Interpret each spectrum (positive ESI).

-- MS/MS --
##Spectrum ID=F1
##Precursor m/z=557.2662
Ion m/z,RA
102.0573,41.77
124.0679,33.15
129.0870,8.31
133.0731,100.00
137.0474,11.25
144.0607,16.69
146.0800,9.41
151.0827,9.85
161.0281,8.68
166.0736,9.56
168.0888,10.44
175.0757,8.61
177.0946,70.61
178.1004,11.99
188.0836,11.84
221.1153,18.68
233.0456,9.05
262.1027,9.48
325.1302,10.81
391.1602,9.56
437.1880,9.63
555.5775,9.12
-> Low-mass fragments fit 146.0800 C6H12NO3+. RT = 180 s

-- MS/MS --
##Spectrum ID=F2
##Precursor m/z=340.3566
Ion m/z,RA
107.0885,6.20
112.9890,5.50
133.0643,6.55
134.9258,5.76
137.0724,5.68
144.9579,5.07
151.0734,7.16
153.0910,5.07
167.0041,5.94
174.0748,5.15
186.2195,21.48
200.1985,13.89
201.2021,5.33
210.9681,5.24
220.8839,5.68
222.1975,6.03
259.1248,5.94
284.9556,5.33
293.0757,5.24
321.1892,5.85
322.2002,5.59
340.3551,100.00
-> Tentative composition C22H46NO+. RT = 322 s

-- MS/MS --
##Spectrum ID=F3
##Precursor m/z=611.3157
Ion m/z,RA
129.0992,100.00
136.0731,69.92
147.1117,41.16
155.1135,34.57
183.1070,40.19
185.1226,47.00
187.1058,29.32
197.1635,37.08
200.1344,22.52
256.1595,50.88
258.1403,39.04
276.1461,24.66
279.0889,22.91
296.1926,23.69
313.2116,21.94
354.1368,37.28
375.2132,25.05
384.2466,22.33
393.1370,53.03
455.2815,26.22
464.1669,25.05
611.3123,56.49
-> Low-mass fragments fit 147.1117 C6H15N2O2+. RT = 138 s

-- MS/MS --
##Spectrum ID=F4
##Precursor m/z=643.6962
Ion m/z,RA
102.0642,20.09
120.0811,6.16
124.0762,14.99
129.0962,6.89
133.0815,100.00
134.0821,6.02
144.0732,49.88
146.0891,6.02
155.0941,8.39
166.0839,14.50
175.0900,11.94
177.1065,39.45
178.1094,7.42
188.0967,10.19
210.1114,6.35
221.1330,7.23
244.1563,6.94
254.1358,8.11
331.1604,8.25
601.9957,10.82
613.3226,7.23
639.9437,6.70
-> Low-mass fragments fit 124.0762 C7H10NO+, 120.0811 C8H10N+. RT = 183 s

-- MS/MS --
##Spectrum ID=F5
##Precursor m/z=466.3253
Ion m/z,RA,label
98.9844,4.78,H4O4P+
101.0583,4.11,C5H9O2+
104.1066,74.07,C5H14NO+
111.0450,4.23,
124.9999,34.52,C2H6O4P+
133.9578,4.11,
137.0747,4.84,
141.9699,3.86,
161.0447,3.99,
166.0607,8.64,
184.0731,100.00,C5H15NO4P+
212.0522,3.99,
213.0433,3.99,
237.9986,5.09,
241.0620,4.54,
262.0254,3.86,
276.9659,4.60,
277.1049,4.11,
285.1031,4.05,
312.0344,4.23,
323.6719,4.05,
466.3248,49.41,precursor
-> Tentatively the lipid LPC O-15:1 (C23H48NO6P, [M+H]+). Estimated probability 0.78. RT = 315 s

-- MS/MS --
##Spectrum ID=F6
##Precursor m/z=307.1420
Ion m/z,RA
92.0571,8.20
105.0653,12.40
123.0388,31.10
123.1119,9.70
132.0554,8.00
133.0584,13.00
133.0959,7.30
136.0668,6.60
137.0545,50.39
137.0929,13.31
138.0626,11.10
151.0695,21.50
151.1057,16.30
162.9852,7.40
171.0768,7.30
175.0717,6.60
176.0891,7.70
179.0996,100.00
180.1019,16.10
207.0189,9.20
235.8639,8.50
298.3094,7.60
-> Low-mass fragments fit 133.0959 C5H13N2O2+, 105.0653 C3H9N2O2+. RT = 212 s

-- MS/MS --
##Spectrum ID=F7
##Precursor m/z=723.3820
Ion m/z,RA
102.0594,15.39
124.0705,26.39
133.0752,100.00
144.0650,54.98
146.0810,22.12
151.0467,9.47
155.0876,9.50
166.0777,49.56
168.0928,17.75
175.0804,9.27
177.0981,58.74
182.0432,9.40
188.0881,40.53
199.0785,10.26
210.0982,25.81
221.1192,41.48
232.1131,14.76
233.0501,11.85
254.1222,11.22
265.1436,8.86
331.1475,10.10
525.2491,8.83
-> Low-mass fragments fit 146.0810 C6H12NO3+, 144.0650 C6H10NO3+, 133.0752 C8H9N2+. RT = 208 s

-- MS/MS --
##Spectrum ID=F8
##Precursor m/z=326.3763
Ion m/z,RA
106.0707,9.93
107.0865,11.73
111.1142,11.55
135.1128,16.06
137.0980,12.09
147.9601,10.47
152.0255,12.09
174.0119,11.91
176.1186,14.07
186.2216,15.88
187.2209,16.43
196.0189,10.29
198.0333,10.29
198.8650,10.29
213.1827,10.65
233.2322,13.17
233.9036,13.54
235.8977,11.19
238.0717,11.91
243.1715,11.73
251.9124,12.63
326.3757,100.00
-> Tentative composition C22H48N+. Some main peaks are unassigned, so the spectrum may be mixed. RT = 497 s

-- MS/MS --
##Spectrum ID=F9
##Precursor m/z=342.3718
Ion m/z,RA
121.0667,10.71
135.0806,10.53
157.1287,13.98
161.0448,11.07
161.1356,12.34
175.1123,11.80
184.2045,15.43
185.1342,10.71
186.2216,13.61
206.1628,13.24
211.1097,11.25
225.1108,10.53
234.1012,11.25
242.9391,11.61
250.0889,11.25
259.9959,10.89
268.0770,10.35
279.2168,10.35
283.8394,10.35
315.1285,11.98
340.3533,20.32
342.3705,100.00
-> Tentative composition C22H48NO+. Some main peaks are unassigned, so the spectrum may be mixed. RT = 328 s

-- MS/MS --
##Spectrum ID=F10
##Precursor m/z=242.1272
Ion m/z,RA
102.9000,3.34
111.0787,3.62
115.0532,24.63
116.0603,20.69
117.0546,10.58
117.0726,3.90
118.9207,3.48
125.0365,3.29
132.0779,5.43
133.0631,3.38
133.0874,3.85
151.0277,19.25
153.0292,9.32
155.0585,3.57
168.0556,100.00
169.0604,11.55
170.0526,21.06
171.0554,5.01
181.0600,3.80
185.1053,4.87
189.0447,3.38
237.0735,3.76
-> Ranked ion formulas (unconfirmed): C14H16N3O+, score 0.20. RT = 172 s

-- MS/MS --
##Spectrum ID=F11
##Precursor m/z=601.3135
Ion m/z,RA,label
102.0608,37.35,
115.0651,9.08,
124.0740,37.84,C5H8N4+•
133.0784,100.00,
134.0796,12.70,
144.0667,21.19,C9H8N2+•
146.0865,17.32,
155.0915,21.78,C6H11N4O+
166.0809,34.16,C4H12N3O4+
175.0884,12.45,
177.1011,67.04,C10H13N2O+
221.1281,9.84,C12H17N2O2+
232.1078,9.17,C12H14N3O2+
277.0703,9.59,
297.1502,9.84,C8H21N6O6+
325.1834,9.25,
349.1620,10.77,
375.1770,9.25,
393.1863,9.08,
437.2131,9.08,
481.2294,11.94,C22H33N4O8+
569.2873,9.50,C25H41N6O9+
-> Tentative composition C26H45N6O10+. A better scan would help confirm this. Estimated probability 0.71. RT = 182 s

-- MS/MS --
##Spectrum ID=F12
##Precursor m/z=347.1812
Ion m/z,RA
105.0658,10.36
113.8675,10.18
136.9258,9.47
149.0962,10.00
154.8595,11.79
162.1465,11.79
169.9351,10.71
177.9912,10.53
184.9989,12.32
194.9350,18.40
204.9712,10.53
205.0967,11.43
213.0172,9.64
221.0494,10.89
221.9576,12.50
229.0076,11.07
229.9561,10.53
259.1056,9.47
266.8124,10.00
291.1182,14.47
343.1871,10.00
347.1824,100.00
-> Tentative composition C18H28NaO5+. Another ion of the same compound would help confirm this. Some main peaks are unassigned, so the spectrum may be mixed. RT = 332 s

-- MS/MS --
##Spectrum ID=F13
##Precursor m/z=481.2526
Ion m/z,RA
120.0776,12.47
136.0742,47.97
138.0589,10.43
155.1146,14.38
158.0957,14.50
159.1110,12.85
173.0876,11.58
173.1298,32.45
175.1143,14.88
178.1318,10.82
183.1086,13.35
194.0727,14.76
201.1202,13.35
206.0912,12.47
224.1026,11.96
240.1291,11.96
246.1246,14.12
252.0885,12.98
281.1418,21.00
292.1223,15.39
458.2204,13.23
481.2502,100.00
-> Low-mass fragments fit 158.0957 C11H12N+. RT = 154 s

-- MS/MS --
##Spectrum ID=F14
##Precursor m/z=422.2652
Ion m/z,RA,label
95.0846,12.95,C7H11+
98.9842,7.86,H4O4P+
155.0105,16.88,C3H8O5P+
157.9770,12.42,C5H3O4P+•
165.1265,7.11,C11H17O+
180.0374,10.51,
184.0970,7.64,C9H14NO3+
187.0322,7.11,
207.0084,7.54,
211.0923,7.32,
229.1129,10.40,
250.2524,100.00,C17H32N+
251.2576,17.31,
259.0966,28.25,
268.2619,35.99,C17H34NO+
286.9926,7.75,
294.0907,8.70,
309.2178,14.01,C15H34O4P+
331.9892,7.75,
334.0423,7.01,
360.2287,7.32,C18H35NO4P+
422.2632,16.56,precursor
-> Tentative composition C20H41NO6P+. Estimated probability 0.80. RT = 319 s

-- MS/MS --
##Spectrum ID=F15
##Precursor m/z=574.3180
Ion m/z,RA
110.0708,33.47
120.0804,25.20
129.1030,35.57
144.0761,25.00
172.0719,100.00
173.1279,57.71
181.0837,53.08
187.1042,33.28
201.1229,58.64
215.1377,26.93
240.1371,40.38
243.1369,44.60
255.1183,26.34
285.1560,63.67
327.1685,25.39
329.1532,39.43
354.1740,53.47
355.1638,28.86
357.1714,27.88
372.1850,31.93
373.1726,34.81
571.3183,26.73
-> Low-mass fragments fit 129.1030 C6H13N2O+, 120.0804 C8H10N+. Possible markers: 120.0804 (phenylalanine immonium). RT = 157 s

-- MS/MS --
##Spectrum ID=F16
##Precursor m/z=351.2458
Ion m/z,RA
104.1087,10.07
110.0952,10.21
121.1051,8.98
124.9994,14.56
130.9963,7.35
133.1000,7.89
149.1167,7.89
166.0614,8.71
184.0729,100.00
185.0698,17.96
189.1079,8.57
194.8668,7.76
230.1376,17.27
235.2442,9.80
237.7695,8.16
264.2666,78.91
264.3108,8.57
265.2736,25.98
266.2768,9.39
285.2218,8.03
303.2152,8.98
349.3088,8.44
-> Low-mass fragments fit 149.1167 C7H17O3+. RT = 642 s

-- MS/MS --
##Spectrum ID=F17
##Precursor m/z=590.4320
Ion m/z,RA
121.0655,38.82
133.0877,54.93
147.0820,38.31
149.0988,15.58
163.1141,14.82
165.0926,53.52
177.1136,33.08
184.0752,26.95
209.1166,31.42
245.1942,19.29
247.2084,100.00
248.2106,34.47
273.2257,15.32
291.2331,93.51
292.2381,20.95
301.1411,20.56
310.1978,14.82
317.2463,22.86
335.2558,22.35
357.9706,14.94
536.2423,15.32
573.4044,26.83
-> Neutral losses: NH3 to 573.4044. Low-mass fragments fit 121.0655 C8H9O+. RT = 408 s

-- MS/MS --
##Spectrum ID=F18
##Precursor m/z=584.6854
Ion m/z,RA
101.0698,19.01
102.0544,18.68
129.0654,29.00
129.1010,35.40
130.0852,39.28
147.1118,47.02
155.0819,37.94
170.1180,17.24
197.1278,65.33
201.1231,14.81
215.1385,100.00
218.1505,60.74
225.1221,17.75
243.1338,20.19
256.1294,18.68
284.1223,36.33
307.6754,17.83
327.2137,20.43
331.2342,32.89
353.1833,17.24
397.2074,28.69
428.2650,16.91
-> Low-mass fragments fit 170.1180 C9H16NO2+, 147.1118 C6H15N2O2+, 102.0544 C4H8NO2+, 101.0698 C4H9N2O+. RT = 170 s

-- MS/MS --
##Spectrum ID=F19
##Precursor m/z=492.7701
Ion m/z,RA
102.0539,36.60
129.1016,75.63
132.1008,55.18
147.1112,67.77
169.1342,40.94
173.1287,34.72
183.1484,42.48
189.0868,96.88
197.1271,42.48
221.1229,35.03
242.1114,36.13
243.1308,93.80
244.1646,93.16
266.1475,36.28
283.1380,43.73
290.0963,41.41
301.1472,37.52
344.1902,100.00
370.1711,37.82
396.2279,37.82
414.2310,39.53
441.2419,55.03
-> Low-mass fragments fit 169.1342 C9H17N2O+, 147.1112 C6H15N2O2+, 102.0539 C4H8NO2+. RT = 150 s

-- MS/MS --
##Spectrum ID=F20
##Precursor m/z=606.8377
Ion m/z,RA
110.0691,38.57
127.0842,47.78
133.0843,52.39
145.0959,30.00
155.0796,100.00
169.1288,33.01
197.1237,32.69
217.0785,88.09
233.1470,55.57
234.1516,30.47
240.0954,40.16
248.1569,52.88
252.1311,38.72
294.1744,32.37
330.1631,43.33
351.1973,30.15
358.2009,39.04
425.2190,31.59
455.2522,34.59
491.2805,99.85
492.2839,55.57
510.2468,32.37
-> Low-mass fragments fit 145.0959 C6H13N2O2+. RT = 158 s

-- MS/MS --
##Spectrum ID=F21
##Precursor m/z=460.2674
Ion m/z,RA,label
59.0504,6.53,
72.0207,7.59,
103.0583,8.53,
105.0678,7.59,
107.0839,17.07,
111.0421,6.74,
119.0851,100.00,C9H11+
120.0877,12.85,
133.0612,6.85,
135.0801,48.90,C9H11O+
136.0827,8.53,
145.1039,7.80,
168.0049,6.53,
175.0491,7.48,
177.0906,7.06,C11H13O2+
185.0151,6.95,
210.0827,6.95,
239.1277,7.80,C13H19O4+
249.1122,6.95,C14H17O4+
251.0233,6.64,
281.1376,12.33,C15H21O5+
285.1636,6.43,
-> Tentative composition C26H38NO6+. A better scan would help confirm this. Estimated probability 0.88. RT = 298 s

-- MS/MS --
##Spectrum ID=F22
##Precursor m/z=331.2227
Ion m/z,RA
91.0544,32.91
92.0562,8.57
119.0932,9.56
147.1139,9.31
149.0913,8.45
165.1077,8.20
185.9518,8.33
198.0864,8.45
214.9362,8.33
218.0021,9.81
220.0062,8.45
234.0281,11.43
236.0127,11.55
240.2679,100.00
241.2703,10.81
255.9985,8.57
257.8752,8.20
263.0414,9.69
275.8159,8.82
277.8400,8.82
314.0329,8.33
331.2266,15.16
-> Low-mass fragments fit 149.0913 C5H13N2O3+, 91.0544 C7H7+. Possible markers: 91.0544 (benzyl or tropylium). RT = 415 s

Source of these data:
Organism: Homo sapiens
Instrument: maXis
Material: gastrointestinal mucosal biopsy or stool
Method: organic extract, maXis
Data set: Human dataset
Repository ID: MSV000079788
